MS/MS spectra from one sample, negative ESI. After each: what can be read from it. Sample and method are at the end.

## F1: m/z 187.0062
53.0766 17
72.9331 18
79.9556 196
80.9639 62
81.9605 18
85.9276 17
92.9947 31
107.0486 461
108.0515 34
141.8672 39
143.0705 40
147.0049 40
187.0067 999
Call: Mass differences fit SO3 to 107.0486. Retention time: 6.8 min. Energy setting: 30.

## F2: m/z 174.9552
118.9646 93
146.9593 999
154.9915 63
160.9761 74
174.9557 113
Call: Likely calcium adduct ion: CaC3H3O6-. A better scan would help confirm this. Estimated probability 0.84. Retention time: 11.7 min. Energy setting: 30.

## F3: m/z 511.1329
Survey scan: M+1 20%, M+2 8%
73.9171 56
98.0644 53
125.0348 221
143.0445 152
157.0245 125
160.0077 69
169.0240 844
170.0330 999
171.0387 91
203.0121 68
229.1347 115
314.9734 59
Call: Unassigned. Retention time: 10.7 min. Energy setting: 30.

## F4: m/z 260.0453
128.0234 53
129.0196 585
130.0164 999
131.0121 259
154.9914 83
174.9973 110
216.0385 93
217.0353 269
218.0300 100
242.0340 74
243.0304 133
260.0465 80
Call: No annotation. Retention time: 8.5 min. Energy setting: 30.

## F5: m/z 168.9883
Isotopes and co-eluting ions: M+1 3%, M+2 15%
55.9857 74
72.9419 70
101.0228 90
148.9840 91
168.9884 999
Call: Reads as inorganic or metal-containing ion. Estimated probability 0.65. Retention time: 12.3 min. Energy setting: 30.

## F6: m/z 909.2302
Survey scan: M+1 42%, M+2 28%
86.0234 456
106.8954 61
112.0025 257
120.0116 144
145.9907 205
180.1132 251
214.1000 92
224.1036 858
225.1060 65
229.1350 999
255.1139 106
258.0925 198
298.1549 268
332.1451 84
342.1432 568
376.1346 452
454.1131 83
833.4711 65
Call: No confident match or formula. Retention time: 10.9 min. Energy setting: 30.

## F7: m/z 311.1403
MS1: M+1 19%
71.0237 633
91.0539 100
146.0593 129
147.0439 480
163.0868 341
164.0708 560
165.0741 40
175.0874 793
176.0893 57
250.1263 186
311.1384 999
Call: The ion is C18H19N2O3-. Class: Carboxylic acids and derivatives. Estimated probability 1.00. Retention time: 8.2 min. Energy setting: 30.
Assigned peaks: 71.0237 = C2H3N2O-; 91.0539 = C7H7-; 146.0593 = C9H8NO-; 147.0439 = C9H7O2-; 163.0868 = C9H11N2O-; 164.0708 = C9H10NO2-; 311.1384 = precursor

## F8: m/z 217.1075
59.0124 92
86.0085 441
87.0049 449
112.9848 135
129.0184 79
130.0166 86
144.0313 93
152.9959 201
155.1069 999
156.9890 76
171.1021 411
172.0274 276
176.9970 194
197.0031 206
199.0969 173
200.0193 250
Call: Not annotated. Retention time: 9.1 min. Energy setting: 30.

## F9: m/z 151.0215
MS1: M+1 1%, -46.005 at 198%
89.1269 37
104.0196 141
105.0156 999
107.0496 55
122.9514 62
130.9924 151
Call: Mass differences fit CH2O2 to 105.0156. Retention time: 7.6 min. Energy setting: 30.

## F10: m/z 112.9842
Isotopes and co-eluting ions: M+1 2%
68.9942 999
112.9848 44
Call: Ion C2F3O2-, likely [M-H]- of C2HF3O2; structure open. Class: Carboxylic acids and derivatives. Estimated probability 0.81. Retention time: 10.3 min. Energy setting: 30.
Ranked candidates for C2HF3O2 [M-H]-: 0.30 Trifluoroacetic acid, O=C(O)C(F)(F)F; 0.04 2,2-difluoro-2-hydroxyacetyl fluoride, O=C(F)C(O)(F)F; 0.66 not listed
Assigned peaks: 68.9942 = CF3-; 112.9848 = precursor

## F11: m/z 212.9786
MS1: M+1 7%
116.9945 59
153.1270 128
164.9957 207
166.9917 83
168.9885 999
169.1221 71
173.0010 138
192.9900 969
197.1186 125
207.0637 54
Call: Mass differences fit CO2 to 168.9885. Retention time: 10.9 min. Energy setting: 30.

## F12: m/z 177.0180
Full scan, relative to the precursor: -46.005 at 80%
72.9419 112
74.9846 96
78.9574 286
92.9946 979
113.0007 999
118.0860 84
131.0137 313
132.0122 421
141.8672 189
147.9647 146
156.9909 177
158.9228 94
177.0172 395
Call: Mass differences fit CH2O2 + H2O to 113.0007. Retention time: 11.3 min. Energy setting: 30.

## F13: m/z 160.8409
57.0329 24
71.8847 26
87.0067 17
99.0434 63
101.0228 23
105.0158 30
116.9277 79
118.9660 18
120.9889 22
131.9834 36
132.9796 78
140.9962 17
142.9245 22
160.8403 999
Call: Reads as inorganic or metal-containing ion. A better scan would help confirm this. Estimated probability 0.78. Retention time: 12.3 min. Energy setting: 30.

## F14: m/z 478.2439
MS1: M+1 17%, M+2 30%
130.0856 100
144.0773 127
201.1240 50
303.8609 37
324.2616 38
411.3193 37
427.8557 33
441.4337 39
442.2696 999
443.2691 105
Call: Best ion formula, uncertain: C20H37ClN5O6-. Retention time: 9.1 min. Energy setting: 30.

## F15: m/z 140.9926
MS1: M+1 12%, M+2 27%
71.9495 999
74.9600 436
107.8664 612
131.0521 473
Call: Reads as inorganic or metal-containing ion. Estimated probability 0.65. Retention time: 9.5 min. Energy setting: 30.

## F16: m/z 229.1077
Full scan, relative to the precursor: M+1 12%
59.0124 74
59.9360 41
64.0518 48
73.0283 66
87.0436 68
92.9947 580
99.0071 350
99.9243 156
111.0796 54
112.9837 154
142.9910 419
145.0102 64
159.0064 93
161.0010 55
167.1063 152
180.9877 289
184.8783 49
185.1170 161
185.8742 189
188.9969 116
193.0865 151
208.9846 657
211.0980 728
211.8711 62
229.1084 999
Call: Mass differences fit CO2 to 185.1170. Retention time: 9.0 min. Energy setting: 30.

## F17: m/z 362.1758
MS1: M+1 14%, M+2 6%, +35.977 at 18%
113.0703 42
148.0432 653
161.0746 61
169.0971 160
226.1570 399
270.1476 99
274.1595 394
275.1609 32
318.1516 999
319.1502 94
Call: Ion C15H28N3O5S-, likely [M-H]- of C15H29N3O5S; structure open. Retention time: 7.0 min. Energy setting: 30.

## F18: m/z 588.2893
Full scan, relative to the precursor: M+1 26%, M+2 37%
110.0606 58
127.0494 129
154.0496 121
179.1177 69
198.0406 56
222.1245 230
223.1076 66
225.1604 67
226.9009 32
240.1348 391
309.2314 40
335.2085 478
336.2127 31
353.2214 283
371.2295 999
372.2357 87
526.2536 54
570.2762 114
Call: No confident match or formula. Retention time: 7.6 min. Energy setting: 30.

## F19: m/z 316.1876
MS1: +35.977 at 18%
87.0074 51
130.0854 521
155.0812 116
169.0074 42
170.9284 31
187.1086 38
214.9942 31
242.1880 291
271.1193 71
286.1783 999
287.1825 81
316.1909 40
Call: Unknown. Retention time: 7.4 min. Energy setting: 30.

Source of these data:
Species: Homo sapiens
Acquired on: Agilent 6545 QTOF
Material: breast cancer cells
Strain: MDA-MB-231
Extract: 80% methanol
Genotype: KDM2B knockdown (shKDM2B)
This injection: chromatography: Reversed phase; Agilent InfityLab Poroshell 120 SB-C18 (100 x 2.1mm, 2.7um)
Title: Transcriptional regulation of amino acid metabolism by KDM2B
